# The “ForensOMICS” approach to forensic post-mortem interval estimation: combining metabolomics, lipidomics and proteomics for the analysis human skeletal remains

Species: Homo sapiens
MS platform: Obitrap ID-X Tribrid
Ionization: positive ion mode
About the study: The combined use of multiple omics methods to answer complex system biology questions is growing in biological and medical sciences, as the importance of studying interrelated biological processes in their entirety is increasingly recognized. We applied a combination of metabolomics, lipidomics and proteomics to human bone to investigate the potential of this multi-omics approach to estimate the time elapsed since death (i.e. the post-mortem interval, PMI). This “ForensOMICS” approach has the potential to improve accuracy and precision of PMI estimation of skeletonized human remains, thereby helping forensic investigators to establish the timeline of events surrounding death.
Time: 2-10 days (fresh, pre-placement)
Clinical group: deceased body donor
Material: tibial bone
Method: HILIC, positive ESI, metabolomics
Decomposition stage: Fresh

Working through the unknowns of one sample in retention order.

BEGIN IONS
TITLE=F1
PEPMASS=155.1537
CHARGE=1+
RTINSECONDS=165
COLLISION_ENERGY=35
155.1535 999 precursor
96.0441 56
73.0756 700 C3H9N2+ loss of C6H10
55.0538 184 C4H7+
54.0165 63
END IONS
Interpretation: Ion C9H19N2+, likely [M+H]+ of C9H18N2; structure open. Likely class: Organonitrogen compounds.
Chance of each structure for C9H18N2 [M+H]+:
- N'-cyclohexyl-N,N-dimethylmethanimidamide, CN(C)C=NC1CCCCC1: 0.06
- N'-cyclohexylpropanimidamide, CCC(N)=NC1CCCCC1: 0.04
- N-cyclohexyl-N,N'-dimethylmethanimidamide, CN=CN(C)C1CCCCC1: 0.03
- something else: 0.87

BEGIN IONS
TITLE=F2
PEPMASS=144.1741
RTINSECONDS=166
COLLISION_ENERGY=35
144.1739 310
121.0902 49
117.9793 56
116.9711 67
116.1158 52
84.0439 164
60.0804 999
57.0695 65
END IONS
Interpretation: Formula candidates: C9H22N+, score 0.64. Under C9H22N+: fragments: 60.0804 C3H10N+, 57.0695 C4H9+.

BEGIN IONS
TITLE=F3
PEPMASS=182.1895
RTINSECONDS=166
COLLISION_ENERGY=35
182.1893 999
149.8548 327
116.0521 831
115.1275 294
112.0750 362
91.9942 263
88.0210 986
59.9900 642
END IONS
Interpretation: Composition C12H24N+; not identified further. This scan alone may not settle the call. Much of the strong signal is not assigned to this ion. The spectrum may be mixed.

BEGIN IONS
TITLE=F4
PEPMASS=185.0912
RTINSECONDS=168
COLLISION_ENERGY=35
185.0911 207 precursor
140.0893 112
139.9873 175
139.0859 579 C7H11N2O+ loss of CH2O2
126.0907 999 C7H12NO+ loss of CHNO2
125.1067 182
117.9791 811
116.9712 654
114.0542 244 C5H8NO2+ loss of C3H5NO
111.0910 772 C6H11N2+ loss of C2H2O3
99.9686 121
98.9609 147
98.0595 574 C5H8NO+ loss of C3H5NO2
84.0803 345 C5H10N+
70.0646 248 C4H8N+
68.0491 375 C4H6N+
58.9424 128
57.9345 136
END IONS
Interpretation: Best ion formula, uncertain: C8H13N2O3+. Likely class: Carboxylic acids and derivatives.
Chance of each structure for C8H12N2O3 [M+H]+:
- CC(NC(=O)C1CC=CN1)C(=O)O (in silico): 0.15
- S,R,R-cyclo(Ala, OHPro), CC1N=C(O)C2CC(O)CN2C1=O: 0.04
- NC1CC2CCC(C(=O)O)N2C1=O: 0.04
- something else: 0.77

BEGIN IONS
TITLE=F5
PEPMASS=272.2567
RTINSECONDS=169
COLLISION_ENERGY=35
249.1514 213
178.1387 216
173.7960 207
141.8171 205
70.0646 999 C4H8N+
END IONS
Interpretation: Composition C16H34NO2+; not identified further. This scan alone may not settle the call.

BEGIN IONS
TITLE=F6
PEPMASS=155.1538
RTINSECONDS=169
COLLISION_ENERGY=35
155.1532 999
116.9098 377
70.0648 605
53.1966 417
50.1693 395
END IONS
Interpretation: Composition C9H19N2+; not identified further. This scan alone may not settle the call. The spectrum may be mixed.

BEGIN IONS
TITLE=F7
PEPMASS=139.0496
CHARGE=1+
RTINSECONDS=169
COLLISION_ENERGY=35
121.0390 999 C6H5N2O+ loss of H2O
93.0442 490 C5H5N2+ loss of CH2O2
66.0334 85 C4H4N+ loss of C2H3NO2
END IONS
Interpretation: Likely Urocanic acid, O=C(O)C=Cc1cnc[nH]1 or a close isomer (C6H6N2O2, [M+H]+). Likely class: Azoles.
Chance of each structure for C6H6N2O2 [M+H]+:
- Urocanic acid, O=C(O)C=Cc1cnc[nH]1: 0.20
- something else: 0.80

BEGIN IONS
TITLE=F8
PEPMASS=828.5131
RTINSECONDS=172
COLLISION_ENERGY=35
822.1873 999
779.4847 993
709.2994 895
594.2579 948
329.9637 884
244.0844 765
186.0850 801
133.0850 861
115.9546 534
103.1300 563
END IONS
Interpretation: Best ion formula, uncertain: C36H78NO19+. This scan alone may not settle the call. Much of the strong signal is not assigned to this ion.
